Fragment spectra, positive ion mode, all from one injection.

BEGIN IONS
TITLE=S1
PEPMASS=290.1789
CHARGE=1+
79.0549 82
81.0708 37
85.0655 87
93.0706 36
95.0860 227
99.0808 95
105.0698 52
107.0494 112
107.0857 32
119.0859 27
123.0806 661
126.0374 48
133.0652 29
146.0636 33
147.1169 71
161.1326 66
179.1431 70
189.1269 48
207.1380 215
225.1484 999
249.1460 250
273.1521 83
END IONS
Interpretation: Likely formula C14H24O3S ([M+NH4]+, ion C14H28NO3S+). A better scan would help confirm this. tR 6.4 min.
Peak assignments: 79.0549 = C6H7+; 85.0655 = C5H9O+; 95.0860 = C7H11+ loss of C7H17NO3S; 99.0808 = C6H11O+ loss of C8H17NO2S; 105.0698 = C8H9+ loss of C6H19NO3S; 107.0494 = C7H7O+ loss of C7H21NO2S; 123.0806 = C8H11O+ loss of C6H17NO2S; 147.1169 = C11H15+ loss of C3H13NO3S; 161.1326 = C12H17+ loss of C2H11NO3S; 179.1431 = C12H19O+ loss of C2H9NO2S; 189.1269 = C13H17O+ loss of CH11NO2S; 207.1380 = C13H19O2+ loss of CH9NOS; 225.1484 = C13H21O3+ loss of CH7NS; 273.1521 = C14H25O3S+ loss of NH3

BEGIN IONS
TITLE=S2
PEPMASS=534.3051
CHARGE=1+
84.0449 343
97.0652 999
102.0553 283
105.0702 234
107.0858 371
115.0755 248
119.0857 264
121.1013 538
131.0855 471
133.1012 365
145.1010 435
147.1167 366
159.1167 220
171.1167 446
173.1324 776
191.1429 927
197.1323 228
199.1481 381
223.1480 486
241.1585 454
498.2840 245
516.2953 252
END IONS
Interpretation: Ion formula probably C29H44NO8+. A better scan would help confirm this. tR 6.4 min.
Peak assignments: 84.0449 = C4H6NO+; 97.0652 = C6H9O+; 102.0553 = C4H8NO2+; 105.0702 = C8H9+; 107.0858 = C8H11+; 115.0755 = C6H11O2+; 119.0857 = C9H11+; 121.1013 = C9H13+; 131.0855 = C10H11+; 133.1012 = C10H13+; 145.1010 = C11H13+; 147.1167 = C11H15+; 159.1167 = C12H15+; 171.1167 = C13H15+; 173.1324 = C13H17+; 191.1429 = C13H19O+; 197.1323 = C15H17+; 199.1481 = C15H19+; 223.1480 = C17H19+; 241.1585 = C17H21O+; 498.2840 = C29H40NO6+ loss of 2 H2O; 516.2953 = C29H42NO7+ loss of H2O

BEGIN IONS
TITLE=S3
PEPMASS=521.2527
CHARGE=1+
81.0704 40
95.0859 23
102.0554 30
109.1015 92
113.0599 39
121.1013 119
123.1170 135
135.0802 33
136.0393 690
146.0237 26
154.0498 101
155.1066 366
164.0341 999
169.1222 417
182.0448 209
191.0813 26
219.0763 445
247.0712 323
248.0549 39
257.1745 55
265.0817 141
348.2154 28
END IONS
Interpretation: By mass alone: 169.1222 C10H17O2+, 155.1066 C9H15O2+, 154.0498 C7H8NO3+, 123.1170 C9H15+, 121.1013 C9H13+, 109.1015 C8H13+. Formula candidates: C23H41N2O9S+ 0.18. tR 6.5 min.

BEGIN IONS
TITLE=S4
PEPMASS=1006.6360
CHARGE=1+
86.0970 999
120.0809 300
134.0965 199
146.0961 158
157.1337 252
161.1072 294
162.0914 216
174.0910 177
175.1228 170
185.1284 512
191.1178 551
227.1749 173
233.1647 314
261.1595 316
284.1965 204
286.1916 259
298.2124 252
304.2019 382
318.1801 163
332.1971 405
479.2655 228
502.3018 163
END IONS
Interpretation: By mass alone: 161.1072 C10H13N2+, 157.1337 C8H17N2O+, 146.0961 C10H12N+, 134.0965 C9H12N+, 120.0809 C8H10N+, 86.0970 C5H12N+. tR 6.5 min.

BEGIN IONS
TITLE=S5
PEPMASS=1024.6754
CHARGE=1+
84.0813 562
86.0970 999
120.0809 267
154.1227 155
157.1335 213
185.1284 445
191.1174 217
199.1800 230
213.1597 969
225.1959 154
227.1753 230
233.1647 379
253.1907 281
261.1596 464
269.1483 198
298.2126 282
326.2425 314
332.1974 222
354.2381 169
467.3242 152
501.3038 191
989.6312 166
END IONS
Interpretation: By mass alone: 157.1335 C8H17N2O+, 154.1227 C9H16NO+, 120.0809 C8H10N+, 86.0970 C5H12N+, 84.0813 C5H10N+. tR 6.5 min.

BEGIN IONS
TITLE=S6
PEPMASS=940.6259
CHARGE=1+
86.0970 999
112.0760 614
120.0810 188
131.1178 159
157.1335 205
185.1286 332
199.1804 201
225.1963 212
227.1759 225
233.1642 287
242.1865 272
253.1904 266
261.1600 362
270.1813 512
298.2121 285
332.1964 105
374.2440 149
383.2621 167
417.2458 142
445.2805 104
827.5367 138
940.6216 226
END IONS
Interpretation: By mass alone: 157.1335 C8H17N2O+, 131.1178 C6H15N2O+, 120.0810 C8H10N+, 112.0760 C6H10NO+, 86.0970 C5H12N+. tR 6.5 min.

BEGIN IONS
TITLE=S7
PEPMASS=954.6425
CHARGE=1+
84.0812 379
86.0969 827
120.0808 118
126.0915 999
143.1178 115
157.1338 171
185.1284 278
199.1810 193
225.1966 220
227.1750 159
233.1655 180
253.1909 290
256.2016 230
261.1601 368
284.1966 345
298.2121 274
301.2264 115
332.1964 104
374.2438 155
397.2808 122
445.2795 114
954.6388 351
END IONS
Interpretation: By mass alone: 157.1338 C8H17N2O+, 143.1178 C7H15N2O+, 126.0915 C7H12NO+, 120.0808 C8H10N+, 86.0969 C5H12N+, 84.0812 C5H10N+. tR 6.5 min.

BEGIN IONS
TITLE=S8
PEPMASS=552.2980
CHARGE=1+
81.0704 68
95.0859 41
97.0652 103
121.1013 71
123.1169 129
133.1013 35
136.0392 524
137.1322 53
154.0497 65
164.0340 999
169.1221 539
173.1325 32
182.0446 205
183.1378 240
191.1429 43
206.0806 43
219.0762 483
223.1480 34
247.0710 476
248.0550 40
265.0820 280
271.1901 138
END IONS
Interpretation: By mass alone: 169.1221 C10H17O2+, 154.0497 C7H8NO3+, 137.1322 C10H17+, 123.1169 C9H15+, 121.1013 C9H13+, 97.0652 C6H9O+, 81.0704 C6H9+. tR 6.6 min.

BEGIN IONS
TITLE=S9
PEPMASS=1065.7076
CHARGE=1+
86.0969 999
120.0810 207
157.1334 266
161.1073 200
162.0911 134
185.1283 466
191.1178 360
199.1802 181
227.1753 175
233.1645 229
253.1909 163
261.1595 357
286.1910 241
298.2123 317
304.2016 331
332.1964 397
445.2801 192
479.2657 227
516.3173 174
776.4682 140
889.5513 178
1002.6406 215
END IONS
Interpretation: By mass alone: 161.1073 C10H13N2+, 157.1334 C8H17N2O+, 120.0810 C8H10N+, 86.0969 C5H12N+. tR 6.6 min.

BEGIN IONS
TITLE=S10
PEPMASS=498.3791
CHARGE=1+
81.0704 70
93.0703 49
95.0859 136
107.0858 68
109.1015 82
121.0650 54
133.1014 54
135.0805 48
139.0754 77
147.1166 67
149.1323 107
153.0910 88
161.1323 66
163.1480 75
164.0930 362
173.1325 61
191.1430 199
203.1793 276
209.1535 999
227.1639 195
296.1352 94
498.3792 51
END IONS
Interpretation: Likely formula C28H48O6 ([M+NH4]+, ion C28H52NO6+). tR 6.6 min.
Peak assignments: 81.0704 = C6H9+; 93.0703 = C7H9+; 95.0859 = C7H11+; 107.0858 = C8H11+; 109.1015 = C8H13+; 121.0650 = C8H9O+; 133.1014 = C10H13+; 135.0805 = C9H11O+; 139.0754 = C8H11O2+; 147.1166 = C11H15+; 149.1323 = C11H17+; 153.0910 = C9H13O2+; 161.1323 = C12H17+; 163.1480 = C12H19+; 173.1325 = C13H17+; 191.1430 = C13H19O+; 203.1793 = C15H23+; 209.1535 = C13H21O2+; 227.1639 = C13H23O3+; 498.3792 = C28H52NO6+ (precursor)

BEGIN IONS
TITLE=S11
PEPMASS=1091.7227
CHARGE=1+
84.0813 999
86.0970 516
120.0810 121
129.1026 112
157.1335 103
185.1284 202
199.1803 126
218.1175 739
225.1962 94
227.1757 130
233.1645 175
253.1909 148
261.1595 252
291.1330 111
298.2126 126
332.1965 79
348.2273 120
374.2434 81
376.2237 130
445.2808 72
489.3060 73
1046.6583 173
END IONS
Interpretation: By mass alone: 157.1335 C8H17N2O+, 129.1026 C6H13N2O+, 120.0810 C8H10N+, 86.0970 C5H12N+, 84.0813 C5H10N+. tR 6.7 min.

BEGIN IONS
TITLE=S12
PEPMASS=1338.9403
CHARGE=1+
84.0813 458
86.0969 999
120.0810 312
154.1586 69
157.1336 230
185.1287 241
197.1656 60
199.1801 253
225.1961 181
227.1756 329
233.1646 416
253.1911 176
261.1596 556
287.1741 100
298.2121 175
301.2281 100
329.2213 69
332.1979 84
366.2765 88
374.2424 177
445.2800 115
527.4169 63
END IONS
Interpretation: By mass alone: 157.1336 C8H17N2O+, 154.1586 C10H20N+, 120.0810 C8H10N+, 86.0969 C5H12N+, 84.0813 C5H10N+. tR 6.7 min.

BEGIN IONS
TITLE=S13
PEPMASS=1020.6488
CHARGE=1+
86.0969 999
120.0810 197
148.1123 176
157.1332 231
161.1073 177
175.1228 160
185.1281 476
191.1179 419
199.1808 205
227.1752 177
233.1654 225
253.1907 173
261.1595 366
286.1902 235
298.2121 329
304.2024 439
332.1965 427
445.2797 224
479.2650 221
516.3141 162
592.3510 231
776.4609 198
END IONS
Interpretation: By mass alone: 161.1073 C10H13N2+, 157.1332 C8H17N2O+, 148.1123 C10H14N+, 120.0810 C8H10N+, 86.0969 C5H12N+. tR 6.7 min.

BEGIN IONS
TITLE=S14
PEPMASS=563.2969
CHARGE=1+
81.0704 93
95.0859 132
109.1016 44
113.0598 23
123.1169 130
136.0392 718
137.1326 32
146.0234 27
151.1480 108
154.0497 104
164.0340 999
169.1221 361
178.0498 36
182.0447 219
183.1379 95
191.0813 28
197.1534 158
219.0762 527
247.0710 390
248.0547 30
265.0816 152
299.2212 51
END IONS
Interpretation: [M+H]+ of C29H42N2O9; a weak lead is CCC(C)CCCC1C(=O)OC(C)C(NC(=O)c2cccc(NC=O)c2O)C(=O)OC(C)C1OC(=O)CC(C)C or something close to it. Likely class: Benzene and substituted derivatives. tR 6.7 min.
Peak assignments: 81.0704 = C6H9+; 95.0859 = C7H11+; 109.1016 = C8H13+; 123.1169 = C9H15+; 136.0392 = C7H6NO2+; 151.1480 = C11H19+; 154.0497 = C7H8NO3+; 164.0340 = C8H6NO3+; 169.1221 = C10H17O2+; 182.0447 = C8H8NO4+; 183.1379 = C11H19O2+; 197.1534 = C12H21O2+; 219.0762 = C11H11N2O3+; 247.0710 = C12H11N2O4+; 265.0816 = C12H13N2O5+; 299.2212 = C17H31O4+

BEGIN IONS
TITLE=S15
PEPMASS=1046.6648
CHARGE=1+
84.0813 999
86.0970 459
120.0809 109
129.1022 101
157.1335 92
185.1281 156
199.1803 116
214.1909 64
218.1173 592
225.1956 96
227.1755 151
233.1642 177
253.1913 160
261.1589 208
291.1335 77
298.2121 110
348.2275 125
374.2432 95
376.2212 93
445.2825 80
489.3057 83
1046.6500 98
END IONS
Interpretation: By mass alone: 157.1335 C8H17N2O+, 129.1022 C6H13N2O+, 120.0809 C8H10N+, 86.0970 C5H12N+, 84.0813 C5H10N+. tR 6.7 min.

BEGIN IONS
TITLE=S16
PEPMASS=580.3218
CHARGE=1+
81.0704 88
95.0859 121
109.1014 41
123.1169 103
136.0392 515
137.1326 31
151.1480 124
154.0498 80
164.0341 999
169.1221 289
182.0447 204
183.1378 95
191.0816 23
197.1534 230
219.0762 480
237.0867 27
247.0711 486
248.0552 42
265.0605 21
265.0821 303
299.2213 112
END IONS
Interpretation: Ion formula probably C29H46N3O9+. Likely class: Benzene and substituted derivatives. tR 6.7 min.
Peak assignments: 81.0704 = C6H9+; 95.0859 = C7H11+; 109.1014 = C8H13+; 123.1169 = C9H15+; 136.0392 = C7H6NO2+; 151.1480 = C11H19+; 154.0498 = C7H8NO3+; 164.0341 = C8H6NO3+; 169.1221 = C10H17O2+; 182.0447 = C8H8NO4+; 183.1378 = C11H19O2+; 197.1534 = C12H21O2+; 219.0762 = C11H11N2O3+; 247.0711 = C12H11N2O4+; 248.0552 = C12H10NO5+; 265.0821 = C12H13N2O5+; 299.2213 = C17H31O4+

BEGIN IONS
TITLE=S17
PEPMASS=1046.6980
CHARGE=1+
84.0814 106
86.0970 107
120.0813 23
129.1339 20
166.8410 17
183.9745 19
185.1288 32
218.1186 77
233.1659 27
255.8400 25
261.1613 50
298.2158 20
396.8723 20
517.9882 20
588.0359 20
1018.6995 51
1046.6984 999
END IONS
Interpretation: By mass alone: 120.0813 C8H10N+, 86.0970 C5H12N+. tR 6.8 min.

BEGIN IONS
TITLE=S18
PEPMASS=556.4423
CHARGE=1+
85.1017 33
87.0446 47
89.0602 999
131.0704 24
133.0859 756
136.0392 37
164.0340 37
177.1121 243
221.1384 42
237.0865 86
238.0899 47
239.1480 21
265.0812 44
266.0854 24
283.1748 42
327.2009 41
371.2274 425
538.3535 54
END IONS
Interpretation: [M+NH4]+ of C28H58O9; probably Octaethylene glycol monododecyl ether, CCCCCCCCCCCCOCCOCCOCCOCCOCCOCCOCCOCCO or a near isomer. Likely class: Organooxygen compounds. tR 6.8 min.
Peak assignments: 87.0446 = C4H7O2+; 89.0602 = C4H9O2+; 133.0859 = C6H13O3+; 177.1121 = C8H17O4+; 221.1384 = C10H21O5+; 283.1748 = C12H27O7+; 327.2009 = C14H31O8+; 371.2274 = C16H35O9+ loss of C12H27N
Possible structures for C28H58O9 [M+NH4]+ (probability): 0.73 Octaethylene glycol monododecyl ether, CCCCCCCCCCCCOCCOCCOCCOCCOCCOCCOCCOCCO; 0.27 something else

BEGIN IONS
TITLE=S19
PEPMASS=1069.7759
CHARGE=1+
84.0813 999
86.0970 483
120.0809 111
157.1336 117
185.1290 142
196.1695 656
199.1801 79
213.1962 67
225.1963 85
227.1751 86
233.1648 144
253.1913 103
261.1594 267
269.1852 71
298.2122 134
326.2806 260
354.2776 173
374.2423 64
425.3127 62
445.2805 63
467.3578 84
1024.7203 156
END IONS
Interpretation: Mass differences fit C2H7N to 1024.7203. By mass alone: 157.1336 C8H17N2O+, 120.0809 C8H10N+, 86.0970 C5H12N+, 84.0813 C5H10N+. tR 6.8 min.

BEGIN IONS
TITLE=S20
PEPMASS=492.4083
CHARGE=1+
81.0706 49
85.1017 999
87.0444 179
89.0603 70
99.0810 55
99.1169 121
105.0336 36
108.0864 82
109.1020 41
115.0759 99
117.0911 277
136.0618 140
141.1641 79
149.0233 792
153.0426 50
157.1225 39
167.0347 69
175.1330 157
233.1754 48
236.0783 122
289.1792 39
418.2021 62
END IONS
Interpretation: By mass alone: 141.1641 C10H21+, 136.0618 C5H6N5+, 117.0911 C6H13O2+, 115.0759 C6H11O2+, 99.1169 C7H15+, 99.0810 C6H11O+, 87.0444 C4H7O2+, 85.1017 C6H13+. Formula candidates: C27H58NO4S+ 0.30. tR 6.9 min.

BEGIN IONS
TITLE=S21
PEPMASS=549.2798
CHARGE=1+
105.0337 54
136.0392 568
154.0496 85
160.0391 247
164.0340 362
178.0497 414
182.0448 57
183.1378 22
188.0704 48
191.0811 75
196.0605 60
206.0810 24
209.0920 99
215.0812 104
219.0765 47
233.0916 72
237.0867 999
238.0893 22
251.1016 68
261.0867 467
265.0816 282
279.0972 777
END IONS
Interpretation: [M+H]+ of C28H40N2O9; probably Antimycin A, CCCCCCC1C(=O)OC(C)C(NC(=O)c2cccc(NC=O)c2O)C(=O)OC(C)C1OC(=O)CC(C)C or a near isomer. tR 6.9 min.
Peak assignments: 105.0337 = C7H5O+; 136.0392 = C7H6NO2+; 154.0496 = C7H8NO3+; 160.0391 = C9H6NO2+; 164.0340 = C8H6NO3+; 178.0497 = C9H8NO3+; 182.0448 = C8H8NO4+; 188.0704 = C11H10NO2+; 191.0811 = C10H11N2O2+; 196.0605 = C9H10NO4+; 209.0920 = C10H13N2O3+; 215.0812 = C12H11N2O2+; 219.0765 = C11H11N2O3+; 233.0916 = C12H13N2O3+; 237.0867 = C11H13N2O4+; 261.0867 = C13H13N2O4+; 265.0816 = C12H13N2O5+; 279.0972 = C13H15N2O5+

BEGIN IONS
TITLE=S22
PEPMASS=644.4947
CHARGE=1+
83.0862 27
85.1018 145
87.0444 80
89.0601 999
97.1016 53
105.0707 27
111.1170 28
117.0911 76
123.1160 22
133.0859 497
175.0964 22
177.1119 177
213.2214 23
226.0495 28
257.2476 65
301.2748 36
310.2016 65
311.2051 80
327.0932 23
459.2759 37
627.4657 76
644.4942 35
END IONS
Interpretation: [M+NH4]+ of C32H66O11; a weak lead is CCCCCCCCCCCCOCCOCCOCCOCCOCCOCCOCCOCCOCCOCCO or something close to it. Likely class: Organooxygen compounds. tR 6.9 min.
Peak assignments: 85.1018 = C6H13+; 87.0444 = C4H7O2+; 89.0601 = C4H9O2+; 97.1016 = C7H13+; 117.0911 = C6H13O2+; 133.0859 = C6H13O3+; 177.1119 = C8H17O4+; 257.2476 = C16H33O2+; 310.2016 = C17H28NO4+; 627.4657 = C32H67O11+ loss of NH3; 644.4942 = C32H70NO11+ (precursor)
Possible structures for C32H66O11 [M+NH4]+ (probability): 0.66 CCCCCCCCCCCCOCCOCCOCCOCCOCCOCCOCCOCCOCCOCCO; 0.03 CC(C)CC(C)CC(CC(C)C)OCCOCCOCCOCCOCCOCCOCCOCCOCCOCCO; 0.31 something else

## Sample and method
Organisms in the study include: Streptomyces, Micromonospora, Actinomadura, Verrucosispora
Acquired on: Q Exactive
Medium: medium A1
Strain: PTE-040
Method: Q Exactive, C18, positive mode
Material: bacterial culture crude extract
Time: 7 days
Extract: ethyl acetate
Data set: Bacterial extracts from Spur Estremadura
